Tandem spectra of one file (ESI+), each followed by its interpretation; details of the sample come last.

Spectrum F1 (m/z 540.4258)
366.3358 (4) 341.3239 (24) 340.3205 (100) [C21H42NO2+] 284.2660 (6) 283.2627 (29) [C18H35O2+]
124.1202 (4) 123.1169 (40) [C9H15+] 102.0916 (16) [C5H12NO+] 81.0704 (10) [C6H9+] 62.0607 (4)
Best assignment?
Likely formula C31H57NO6 ([M+H]+, ion C31H58NO6+). Likely class: Fatty Acyls. Estimated probability 0.81. Observed at 3010 s.
Possible structures for C31H57NO6 [M+H]+ (probability): CCCCCCCCCCCCCCCC(=O)OCCN1C(C)(C)CC(OC(=O)CCC(=O)O)CC1(C)C (in silico) 23% | not listed 77%

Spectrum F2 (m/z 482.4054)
283.1746 (7) [C12H27O7+ (C13H29N lost)] 219.1740 (9) [C15H23O+] 177.1120 (12) 134.0892 (4) 133.0858 (59)
90.0635 (4) 89.0601 (100) 71.0861 (3) 57.0706 (4) [C4H9+]
Best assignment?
Likely formula C25H52O7 ([M+NH4]+, ion C25H56NO7+). Likely class: Organooxygen compounds. Estimated probability 0.87. Observed at 3010 s.
Possible structures for C25H52O7 [M+NH4]+ (probability): CCCCCCCCCCCCCOCCOCCOCCOCCOCCOCCO 15% | CCCCCCCCCCCC(C)OCCOCCOCCOCCOCCOCCO (in silico) 8% | not listed 77%

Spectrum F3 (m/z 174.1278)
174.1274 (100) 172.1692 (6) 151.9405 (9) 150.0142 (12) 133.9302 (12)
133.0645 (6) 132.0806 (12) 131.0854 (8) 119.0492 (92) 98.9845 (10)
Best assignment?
Best ion formula, uncertain: C12H16N+. Much of the strong signal is not assigned to this ion. Observed at 3010 s.

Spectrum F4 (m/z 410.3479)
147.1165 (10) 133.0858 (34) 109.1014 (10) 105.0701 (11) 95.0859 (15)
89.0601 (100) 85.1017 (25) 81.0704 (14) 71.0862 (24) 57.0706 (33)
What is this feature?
By mass alone: 133.0858 C6H13O3+, 109.1014 C8H13+, 105.0701 C8H9+, 95.0859 C7H11+, 89.0601 C4H9O2+, 85.1017 C6H13+, 81.0704 C6H9+. Possible markers: 133.0858 (polyethylene glycol unit), 89.0601 (polyethylene glycol unit). No formula scored well. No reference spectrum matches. Observed at 3011 s.

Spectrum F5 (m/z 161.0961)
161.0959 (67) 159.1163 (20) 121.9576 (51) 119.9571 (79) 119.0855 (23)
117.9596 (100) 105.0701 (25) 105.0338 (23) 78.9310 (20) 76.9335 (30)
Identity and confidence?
Best ion formula, uncertain: C11H13O+. This spectrum alone may not be enough to confirm it. Much of the strong signal is not assigned to this ion. Observed at 3013 s.

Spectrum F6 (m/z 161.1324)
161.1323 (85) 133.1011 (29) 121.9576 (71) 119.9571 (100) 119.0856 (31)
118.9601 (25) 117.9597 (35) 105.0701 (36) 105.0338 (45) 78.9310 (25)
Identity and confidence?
Best ion formula, uncertain: C12H17+. Possibly formed in the source. Much of the strong signal is not assigned to this ion. Observed at 3013 s.

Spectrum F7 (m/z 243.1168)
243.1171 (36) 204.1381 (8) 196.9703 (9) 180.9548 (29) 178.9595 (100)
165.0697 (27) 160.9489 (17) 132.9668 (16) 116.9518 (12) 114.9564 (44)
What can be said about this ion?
Best ion formula, uncertain: C19H15+. This spectrum alone may not be enough to confirm it. Much of the strong signal is not assigned to this ion. Observed at 3016 s.

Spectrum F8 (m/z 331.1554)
329.2669 (19) 238.0966 (15) 213.1214 (14) 212.1180 (100) [C13H14N3+ (C7H5NO lost)] 195.0915 (16) [C13H11N2+ (C7H8N2O lost)]
119.0604 (31) [C7H7N2+] 98.9845 (92) 94.0655 (25) [C6H8N+] 81.0703 (13) [C6H9+] 60.0451 (19) [C2H6NO+]
Identity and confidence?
Best ion formula, uncertain: C20H19N4O+. Estimated probability 0.69. Observed at 3016 s.
Possible structures for C20H18N4O [M+H]+ (probability): 1-(N,N'-diphenylcarbamimidoyl)-3-phenylurea, O=C(NC(=Nc1ccccc1)Nc1ccccc1)Nc1ccccc1 33% | not listed 67%

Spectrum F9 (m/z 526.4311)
227.2000 (8) [C14H27O2+] 219.1741 (12) [C15H23O+] 177.1119 (11) 133.0859 (65) 95.0859 (4)
90.0634 (4) 89.0601 (100) 87.0442 (4) 71.0861 (5) [C5H11+] 57.0706 (5) [C4H9+]
What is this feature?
Best ion formula, uncertain: C27H60NO8+. Estimated probability 0.69. Observed at 3016 s.
Possible structures for C27H56O8 [M+NH4]+ (probability): CCCCCCCCCCCCCOCCOCCOCCOCCOCCOCCOCCO 44% | CC(C)CCCCCCCCCCOCCOCCOCCOCCOCCOCCOCCO 3% | not listed 53%

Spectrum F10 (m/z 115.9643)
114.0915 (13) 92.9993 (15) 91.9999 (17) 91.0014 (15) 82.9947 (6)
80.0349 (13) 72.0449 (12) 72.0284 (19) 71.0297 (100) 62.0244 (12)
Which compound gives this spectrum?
No formula scored well. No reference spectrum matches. Observed at 3016 s.

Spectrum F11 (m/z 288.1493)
288.1489 (100) [precursor] 286.3378 (9) 286.1645 (18) 241.0021 (8) 196.0950 (11)
195.0915 (79) [C13H11N2+ (C6H7N lost)] 133.1011 (11) [C10H13+ (C9H5N3 lost)] 119.9937 (18) 95.0859 (9) [C7H11+ (C12H7N3 lost)] 57.0706 (9) [C4H9+]
Which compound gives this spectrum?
[M+H]+ of C19H17N3; a weak lead is Triphenylguanidine, c1ccc(N=C(Nc2ccccc2)Nc2ccccc2)cc1 or something close to it. Estimated probability 0.51. Observed at 3017 s.
Possible structures for C19H17N3 [M+H]+ (probability): Triphenylguanidine, c1ccc(N=C(Nc2ccccc2)Nc2ccccc2)cc1 12% | C.I. Basic Red 9, N=C1C=CC(=C(c2ccc(N)cc2)c2ccc(N)cc2)C=C1 6% | not listed 82%

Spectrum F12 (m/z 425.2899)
133.0859 (64) 127.0387 (24) [C6H7O3+] 123.1168 (24) [C9H15+] 109.1015 (28) [C8H13+] 99.0444 (42) [C5H7O2+]
97.0287 (72) [C5H5O2+] 95.0858 (54) [C7H11+] 89.0601 (100) 81.0704 (56) [C6H9+] 67.0549 (34) [C5H7+]
What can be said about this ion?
Best ion formula, uncertain: C24H41O6+. Estimated probability 0.65. Observed at 3019 s.

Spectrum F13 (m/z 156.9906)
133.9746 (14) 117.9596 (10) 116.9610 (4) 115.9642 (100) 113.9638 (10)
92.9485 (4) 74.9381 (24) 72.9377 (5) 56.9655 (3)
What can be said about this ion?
Likely inorganic or metal-containing ion. Estimated probability 0.80. Observed at 3019 s.

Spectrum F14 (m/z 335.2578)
335.2578 (85) [precursor] 279.1957 (40) [C17H27O3+ (C4H8 lost)] 109.1014 (34) [C8H13+] 109.0650 (98) [C7H9O+] 95.0859 (50) [C7H11+]
89.0602 (38) 88.0219 (100) 81.0704 (64) [C6H9+] 69.0705 (31) [C5H9+] 67.0548 (36) [C5H7+]
Identity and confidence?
Ion formula C21H35O3+; adduct and structure open. Estimated probability 1.00. Observed at 3019 s.

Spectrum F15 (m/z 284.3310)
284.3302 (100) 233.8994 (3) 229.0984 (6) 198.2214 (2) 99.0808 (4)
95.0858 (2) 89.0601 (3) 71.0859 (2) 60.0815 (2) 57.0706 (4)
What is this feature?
Best ion formula, uncertain: C19H42N+. Observed at 3020 s.

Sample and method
Sample origin: Nelumbo nucifera
Acquired on: Q Exactive
Study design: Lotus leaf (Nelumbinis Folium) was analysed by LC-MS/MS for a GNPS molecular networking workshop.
This injection: material: leaf; method: Q Exactive
Study: Workshop molecular network
Keywords: Lotus leaf (Nelumbinis Folium), GNPS
Repository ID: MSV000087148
